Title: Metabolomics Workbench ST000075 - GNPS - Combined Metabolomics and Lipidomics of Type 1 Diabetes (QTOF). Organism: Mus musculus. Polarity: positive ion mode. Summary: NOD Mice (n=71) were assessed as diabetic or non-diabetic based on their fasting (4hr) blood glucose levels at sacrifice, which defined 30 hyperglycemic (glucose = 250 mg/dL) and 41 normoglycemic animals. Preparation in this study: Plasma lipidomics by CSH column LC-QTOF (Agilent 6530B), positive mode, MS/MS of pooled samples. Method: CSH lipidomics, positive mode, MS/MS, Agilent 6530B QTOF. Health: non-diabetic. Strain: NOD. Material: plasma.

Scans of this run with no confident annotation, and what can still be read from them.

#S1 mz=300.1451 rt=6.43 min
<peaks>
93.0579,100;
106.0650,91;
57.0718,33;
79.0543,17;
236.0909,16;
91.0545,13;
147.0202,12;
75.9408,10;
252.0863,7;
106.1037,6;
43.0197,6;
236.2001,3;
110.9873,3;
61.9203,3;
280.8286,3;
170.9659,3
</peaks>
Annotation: Fragments with one fitting formula: 106.0650 C7H8N+, 91.0545 C7H7+, 79.0543 C6H7+. Formula: undetermined. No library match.

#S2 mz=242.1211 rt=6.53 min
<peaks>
43.0537,100 "C3H7+";
196.0788,26 "C10H14NOS+ loss of C2H6O";
106.0682,18 "C4H12NS+";
187.0823,17;
45.0502,13;
166.0475,13;
187.1089,10;
156.8709,10;
91.1210,10;
216.1523,7;
57.9759,6;
45.0645,5
</peaks>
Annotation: Best ion formula, uncertain: C12H20NO2S+. Confidence 0.59.
Ranked candidates for C12H19NO2S [M+H]+: CCSc1cc(OC)c(CCN)cc1OC: 0.13; CCCCCC(=O)OCCc1scnc1C: 0.04; something else: 0.83

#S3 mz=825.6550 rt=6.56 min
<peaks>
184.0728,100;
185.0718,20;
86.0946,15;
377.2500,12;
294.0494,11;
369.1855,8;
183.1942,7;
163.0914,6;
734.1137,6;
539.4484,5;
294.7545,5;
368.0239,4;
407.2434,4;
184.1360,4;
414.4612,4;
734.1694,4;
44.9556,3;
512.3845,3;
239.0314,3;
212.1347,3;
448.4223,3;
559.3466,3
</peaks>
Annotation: A weak lead: PC O-40:4, C48H90NO7P, [M+H]+. The selected precursor is its M+1 isotope peak. Confidence 0.69.

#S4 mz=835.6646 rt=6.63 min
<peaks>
835.6633,100 "C47H93N2NaO6P+ (precursor)";
776.5904,54 "C44H84NNaO6P+ loss of C3H9N";
652.5947,26;
86.0947,11;
146.9811,5 "C2H5NaO4P+";
777.6060,5;
59.0527,2;
780.0245,1
</peaks>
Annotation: A weak lead: SM 42:2;O2, C47H93N2O6P, [M+Na]+. Another ion of the same compound would help confirm this. Confidence 0.70.

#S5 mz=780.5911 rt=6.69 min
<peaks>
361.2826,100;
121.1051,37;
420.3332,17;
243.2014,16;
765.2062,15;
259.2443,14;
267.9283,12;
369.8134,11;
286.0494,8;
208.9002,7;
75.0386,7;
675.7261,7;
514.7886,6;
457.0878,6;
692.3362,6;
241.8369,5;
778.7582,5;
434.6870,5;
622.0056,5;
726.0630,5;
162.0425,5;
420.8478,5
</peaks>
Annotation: Best ion formula, uncertain: C45H83NO7P+.

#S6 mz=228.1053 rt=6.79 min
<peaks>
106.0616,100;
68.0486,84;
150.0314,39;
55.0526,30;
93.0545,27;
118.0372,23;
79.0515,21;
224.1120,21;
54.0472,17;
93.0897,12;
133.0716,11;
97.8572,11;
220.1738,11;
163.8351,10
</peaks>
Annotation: Best ion formula, uncertain: C11H18NO2S+. The call may need more than this one scan. Much of the strong signal is not assigned to this ion.

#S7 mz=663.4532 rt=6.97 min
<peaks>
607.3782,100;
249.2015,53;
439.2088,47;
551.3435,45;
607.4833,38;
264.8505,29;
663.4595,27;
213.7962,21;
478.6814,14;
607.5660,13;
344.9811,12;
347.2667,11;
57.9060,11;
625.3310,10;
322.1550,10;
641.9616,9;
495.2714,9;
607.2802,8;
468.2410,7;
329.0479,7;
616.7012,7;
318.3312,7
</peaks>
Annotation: Best ion formula, uncertain: C42H64O4P+. The call may need more than this one scan. Much of the strong signal is not assigned to this ion.

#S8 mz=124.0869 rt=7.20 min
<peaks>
42.0329,100 "C2H4N+ loss of C4H6N2";
124.0860,9 "C6H10N3+ (precursor)";
55.9472,8;
99.0372,8;
44.9712,7;
62.9324,6
</peaks>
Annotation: Best ion formula, uncertain: C6H10N3+. Confidence 0.54.
Ranked candidates for C6H9N3 [M+H]+: benzene-1,3,5-triamine, Nc1cc(N)cc(N)c1: 0.30; something else: 0.70

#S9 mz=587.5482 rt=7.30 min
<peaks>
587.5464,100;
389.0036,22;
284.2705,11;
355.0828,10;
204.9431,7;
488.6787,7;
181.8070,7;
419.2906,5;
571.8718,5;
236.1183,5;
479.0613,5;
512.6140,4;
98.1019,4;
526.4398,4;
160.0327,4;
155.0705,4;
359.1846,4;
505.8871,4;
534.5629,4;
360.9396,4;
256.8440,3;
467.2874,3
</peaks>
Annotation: Best ion formula, uncertain: C36H72N2NaO2+. Another ion of the same compound would help confirm this.

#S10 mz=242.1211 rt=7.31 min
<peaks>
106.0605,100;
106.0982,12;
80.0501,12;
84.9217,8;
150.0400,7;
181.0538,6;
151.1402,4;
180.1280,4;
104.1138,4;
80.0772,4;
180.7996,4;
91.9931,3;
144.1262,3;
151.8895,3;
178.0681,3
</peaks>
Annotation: The ion is C12H20NO2S+. This scan alone may not settle the call. Much of the strong signal is not assigned to this ion.

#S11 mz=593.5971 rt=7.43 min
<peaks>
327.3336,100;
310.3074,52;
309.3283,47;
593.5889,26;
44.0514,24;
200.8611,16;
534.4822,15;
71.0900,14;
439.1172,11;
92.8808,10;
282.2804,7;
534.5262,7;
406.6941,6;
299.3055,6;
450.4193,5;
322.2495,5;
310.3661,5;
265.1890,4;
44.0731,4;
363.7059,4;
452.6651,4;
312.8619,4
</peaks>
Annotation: Best ion formula, uncertain: C38H77N2O2+. This scan alone may not settle the call. Much of the strong signal is not assigned to this ion.

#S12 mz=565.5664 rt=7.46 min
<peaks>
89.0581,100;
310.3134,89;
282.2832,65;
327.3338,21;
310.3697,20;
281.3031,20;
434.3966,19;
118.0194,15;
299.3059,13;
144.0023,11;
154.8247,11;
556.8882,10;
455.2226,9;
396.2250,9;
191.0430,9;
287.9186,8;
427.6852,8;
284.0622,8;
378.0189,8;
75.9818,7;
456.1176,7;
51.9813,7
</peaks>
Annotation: Best ion formula, uncertain: C36H73N2O2+. Much of the strong signal is not assigned to this ion.

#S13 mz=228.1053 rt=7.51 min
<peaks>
55.0552,100;
93.0576,97 "C6H7N+•";
106.0650,54 "C7H8N+";
67.0595,40;
150.0378,35 "C8H8NS+ loss of C3H10O2";
55.0823,17;
65.0689,10;
65.0399,8
</peaks>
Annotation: Best ion formula, uncertain: C11H18NO2S+. The call may need more than this one scan. Confidence 0.79.

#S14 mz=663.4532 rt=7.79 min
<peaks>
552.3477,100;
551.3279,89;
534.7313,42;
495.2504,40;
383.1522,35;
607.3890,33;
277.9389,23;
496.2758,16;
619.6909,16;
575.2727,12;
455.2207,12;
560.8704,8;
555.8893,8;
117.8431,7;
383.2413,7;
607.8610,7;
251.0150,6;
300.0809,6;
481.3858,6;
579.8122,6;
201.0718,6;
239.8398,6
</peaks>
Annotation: Best ion formula, uncertain: C42H64O4P+. Much of the strong signal is not assigned to this ion.

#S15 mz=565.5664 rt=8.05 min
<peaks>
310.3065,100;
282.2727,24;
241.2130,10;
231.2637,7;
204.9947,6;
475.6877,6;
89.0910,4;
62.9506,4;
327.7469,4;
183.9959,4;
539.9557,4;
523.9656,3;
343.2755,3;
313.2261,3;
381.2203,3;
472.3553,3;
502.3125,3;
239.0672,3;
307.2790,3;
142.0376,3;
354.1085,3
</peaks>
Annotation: Best ion formula, uncertain: C36H73N2O2+. This scan alone may not settle the call. Much of the strong signal is not assigned to this ion.

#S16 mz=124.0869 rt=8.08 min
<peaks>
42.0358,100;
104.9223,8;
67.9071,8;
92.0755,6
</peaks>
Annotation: Likely formula C6H9N3 ([M+H]+, ion C6H10N3+). Much of the strong signal is not assigned to this ion.

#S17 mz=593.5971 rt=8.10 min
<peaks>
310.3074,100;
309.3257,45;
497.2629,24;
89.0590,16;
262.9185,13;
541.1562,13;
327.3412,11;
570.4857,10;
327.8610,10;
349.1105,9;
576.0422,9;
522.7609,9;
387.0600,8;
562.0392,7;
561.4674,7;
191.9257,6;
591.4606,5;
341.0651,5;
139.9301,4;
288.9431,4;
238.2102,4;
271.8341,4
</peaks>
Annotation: Likely formula C38H76N2O2 ([M+H]+, ion C38H77N2O2+).

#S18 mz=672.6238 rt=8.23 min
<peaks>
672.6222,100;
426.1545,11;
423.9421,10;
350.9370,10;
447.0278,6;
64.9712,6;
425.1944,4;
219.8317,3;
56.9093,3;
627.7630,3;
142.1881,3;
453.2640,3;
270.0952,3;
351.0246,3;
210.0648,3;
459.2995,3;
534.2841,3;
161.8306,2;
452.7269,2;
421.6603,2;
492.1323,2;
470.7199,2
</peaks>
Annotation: Best ion formula, uncertain: C42H83NNaO3+. Another ion of the same compound would help confirm this.

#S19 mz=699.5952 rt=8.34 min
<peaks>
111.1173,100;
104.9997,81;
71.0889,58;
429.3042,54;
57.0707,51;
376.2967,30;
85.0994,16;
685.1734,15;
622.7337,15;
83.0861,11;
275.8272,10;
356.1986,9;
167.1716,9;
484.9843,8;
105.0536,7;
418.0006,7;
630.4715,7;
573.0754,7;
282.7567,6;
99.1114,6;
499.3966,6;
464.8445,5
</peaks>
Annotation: Fragments with one fitting formula: 111.1173 C8H15+, 83.0861 C6H11+, 57.0707 C4H9+. Formula: undetermined. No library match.

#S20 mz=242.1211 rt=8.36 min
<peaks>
106.0656,100 "C7H8N+";
93.0587,36;
196.9618,17;
187.1189,17;
134.0543,13;
104.1311,5;
115.9925,5;
134.0875,5;
93.1315,4;
201.9771,4;
106.1338,4;
76.9364,4;
234.9635,4
</peaks>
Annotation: Best ion formula, uncertain: C12H20NO2S+. Confidence 0.59.

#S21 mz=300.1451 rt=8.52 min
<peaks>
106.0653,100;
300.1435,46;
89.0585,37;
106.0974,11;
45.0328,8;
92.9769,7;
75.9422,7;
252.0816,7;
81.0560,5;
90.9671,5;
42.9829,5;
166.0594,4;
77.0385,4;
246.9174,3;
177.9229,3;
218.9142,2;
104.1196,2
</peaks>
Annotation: Fragments with one fitting formula: 106.0974 C3H12N3O+, 106.0653 C7H8N+, 45.0328 C2H5O+. Ranked ion formulas (unconfirmed): C15H18N5O2+ 0.14. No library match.

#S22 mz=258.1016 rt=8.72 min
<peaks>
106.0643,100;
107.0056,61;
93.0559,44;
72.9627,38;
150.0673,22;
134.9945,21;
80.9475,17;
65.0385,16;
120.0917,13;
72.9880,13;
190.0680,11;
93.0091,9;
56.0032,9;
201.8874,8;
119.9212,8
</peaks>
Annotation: Fragments with one fitting formula: 106.0643 C7H8N+, 65.0385 C5H5+. Formula: undetermined. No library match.
